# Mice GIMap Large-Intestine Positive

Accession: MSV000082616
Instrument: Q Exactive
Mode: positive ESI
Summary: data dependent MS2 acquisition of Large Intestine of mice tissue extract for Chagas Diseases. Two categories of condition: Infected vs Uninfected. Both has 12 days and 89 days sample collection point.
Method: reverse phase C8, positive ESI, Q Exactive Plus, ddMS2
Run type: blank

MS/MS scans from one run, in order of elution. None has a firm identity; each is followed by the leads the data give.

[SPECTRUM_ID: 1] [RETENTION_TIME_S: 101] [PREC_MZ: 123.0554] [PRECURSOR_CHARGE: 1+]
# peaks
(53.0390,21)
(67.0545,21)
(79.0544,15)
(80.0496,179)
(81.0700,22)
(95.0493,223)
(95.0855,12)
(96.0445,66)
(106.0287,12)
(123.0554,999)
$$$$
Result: Ion formula C6H7N2O+; adduct and structure open. Likely class: Pyridines and derivatives.
Fragment ions: m/z 123.0554 precursor; m/z 106.0287 C6H4NO+ (loss of NH3); m/z 96.0445 C5H6NO+ (loss of HCN); m/z 80.0496 C5H6N+ (loss of HNCO); m/z 67.0545 C5H7+ (loss of CN2O); m/z 53.0390 C4H5+ (loss of C2H2N2O)

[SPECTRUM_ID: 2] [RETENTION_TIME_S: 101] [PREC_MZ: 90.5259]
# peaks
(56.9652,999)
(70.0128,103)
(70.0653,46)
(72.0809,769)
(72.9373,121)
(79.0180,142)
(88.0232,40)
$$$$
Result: Unassigned.

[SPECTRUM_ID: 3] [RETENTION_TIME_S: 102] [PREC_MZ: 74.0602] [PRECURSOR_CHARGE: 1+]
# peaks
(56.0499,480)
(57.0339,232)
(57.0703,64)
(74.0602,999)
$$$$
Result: [M+H]+ of C3H7NO; best candidate, uncertain: Aminoacetone, CC(=O)CN.
Candidates for C3H7NO [M+H]+, with the chance of each: Aminoacetone, CC(=O)CN (0.52); other (0.48)
Fragment ions: m/z 74.0602 precursor; m/z 57.0339 C3H5O+ (loss of NH3); m/z 56.0499 C3H6N+ (loss of H2O)

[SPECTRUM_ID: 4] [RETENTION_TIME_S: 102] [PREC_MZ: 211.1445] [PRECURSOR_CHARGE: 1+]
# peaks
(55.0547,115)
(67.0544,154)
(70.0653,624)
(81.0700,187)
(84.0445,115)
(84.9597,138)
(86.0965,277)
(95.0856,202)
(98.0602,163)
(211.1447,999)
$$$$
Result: Ion C11H19N2O2+, likely [M+H]+ of C11H18N2O2; structure open.
Candidates for C11H18N2O2 [M+H]+, with the chance of each: Cyclo(proline-leucine), CC(C)CC1NC(=O)C2CCCN2C1=O (0.48); other (0.52)
Fragment ions: m/z 211.1447 precursor; m/z 98.0602 C5H8NO+; m/z 95.0856 C7H11+; m/z 86.0965 C5H12N+; m/z 84.0445 C4H6NO+; m/z 81.0700 C6H9+; m/z 70.0653 C4H8N+; m/z 67.0544 C5H7+; m/z 55.0547 C4H7+

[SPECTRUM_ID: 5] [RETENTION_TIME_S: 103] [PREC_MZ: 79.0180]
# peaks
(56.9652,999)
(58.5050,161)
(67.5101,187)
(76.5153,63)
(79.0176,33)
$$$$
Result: Tentative composition C5H3O+. Possibly formed in the source. Some main peaks are unassigned, so the spectrum may be mixed.

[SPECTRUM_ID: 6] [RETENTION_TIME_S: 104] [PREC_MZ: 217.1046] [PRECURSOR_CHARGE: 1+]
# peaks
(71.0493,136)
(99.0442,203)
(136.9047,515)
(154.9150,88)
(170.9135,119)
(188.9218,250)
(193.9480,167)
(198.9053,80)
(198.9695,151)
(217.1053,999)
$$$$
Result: Tentative composition C8H18NaO5+. A better scan would help confirm this.

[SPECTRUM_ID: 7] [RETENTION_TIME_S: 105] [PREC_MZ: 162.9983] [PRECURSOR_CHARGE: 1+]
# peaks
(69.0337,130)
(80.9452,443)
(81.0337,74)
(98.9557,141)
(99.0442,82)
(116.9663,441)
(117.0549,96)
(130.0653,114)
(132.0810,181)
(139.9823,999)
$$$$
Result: Likely inorganic or metal-containing ion. A better scan would help confirm this.

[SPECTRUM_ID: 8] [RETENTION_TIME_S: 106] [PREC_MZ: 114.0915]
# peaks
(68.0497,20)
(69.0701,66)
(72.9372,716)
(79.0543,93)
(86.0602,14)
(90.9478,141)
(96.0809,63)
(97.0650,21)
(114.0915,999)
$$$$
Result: Tentative composition C6H12NO+.

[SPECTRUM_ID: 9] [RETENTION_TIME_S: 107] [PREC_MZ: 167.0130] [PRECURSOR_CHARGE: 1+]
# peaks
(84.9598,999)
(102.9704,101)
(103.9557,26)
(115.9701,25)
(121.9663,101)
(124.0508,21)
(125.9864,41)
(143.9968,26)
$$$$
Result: Likely inorganic or metal-containing ion.

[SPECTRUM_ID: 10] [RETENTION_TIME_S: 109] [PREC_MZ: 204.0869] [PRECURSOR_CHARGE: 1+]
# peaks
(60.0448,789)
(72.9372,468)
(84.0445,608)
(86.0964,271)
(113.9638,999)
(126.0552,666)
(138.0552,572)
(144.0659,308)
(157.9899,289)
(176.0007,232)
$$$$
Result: Ion formula C8H14NO5+; adduct and structure open. Likely class: Organooxygen compounds.
Fragment ions: m/z 144.0659 C6H10NO3+ (loss of C2H4O2); m/z 138.0552 C7H8NO2+ (loss of CH6O3); m/z 126.0552 C6H8NO2+ (loss of C2H6O3); m/z 86.0964 C5H12N+; m/z 84.0445 C4H6NO+; m/z 60.0448 C2H6NO+

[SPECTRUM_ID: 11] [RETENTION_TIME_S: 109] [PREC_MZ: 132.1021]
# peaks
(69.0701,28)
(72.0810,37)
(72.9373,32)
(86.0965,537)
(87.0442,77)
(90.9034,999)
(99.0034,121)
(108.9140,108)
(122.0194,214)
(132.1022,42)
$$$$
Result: Ion C6H14NO2+, likely [M+H]+ of C6H13NO2; structure open. Some main peaks are unassigned, so the spectrum may be mixed.

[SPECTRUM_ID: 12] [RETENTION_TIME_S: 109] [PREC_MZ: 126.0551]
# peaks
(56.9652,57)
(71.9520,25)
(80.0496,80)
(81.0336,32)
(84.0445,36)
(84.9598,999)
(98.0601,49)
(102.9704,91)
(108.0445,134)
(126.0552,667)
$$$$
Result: Ion formula C6H8NO2+; adduct and structure open. Possibly formed in the source. Some main peaks are unassigned, so the spectrum may be mixed.

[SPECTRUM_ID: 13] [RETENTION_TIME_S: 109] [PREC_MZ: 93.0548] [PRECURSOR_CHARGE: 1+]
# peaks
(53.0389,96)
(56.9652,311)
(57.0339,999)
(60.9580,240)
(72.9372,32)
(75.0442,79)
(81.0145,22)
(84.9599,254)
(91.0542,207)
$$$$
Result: [M+H]+ of C3H8O3; best candidate, uncertain: Glycerol, OCC(O)CO.

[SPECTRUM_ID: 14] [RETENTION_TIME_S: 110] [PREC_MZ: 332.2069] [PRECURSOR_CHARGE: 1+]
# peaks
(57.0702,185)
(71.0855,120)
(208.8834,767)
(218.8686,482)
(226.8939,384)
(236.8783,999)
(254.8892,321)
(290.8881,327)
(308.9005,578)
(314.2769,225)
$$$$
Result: Tentative composition C16H30NO6+. A better scan would help confirm this. Some main peaks are unassigned, so the spectrum may be mixed.

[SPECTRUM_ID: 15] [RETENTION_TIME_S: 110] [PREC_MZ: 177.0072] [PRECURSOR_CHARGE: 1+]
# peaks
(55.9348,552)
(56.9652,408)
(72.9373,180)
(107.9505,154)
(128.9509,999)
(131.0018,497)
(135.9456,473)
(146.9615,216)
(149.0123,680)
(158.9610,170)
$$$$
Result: Likely inorganic or metal-containing ion.
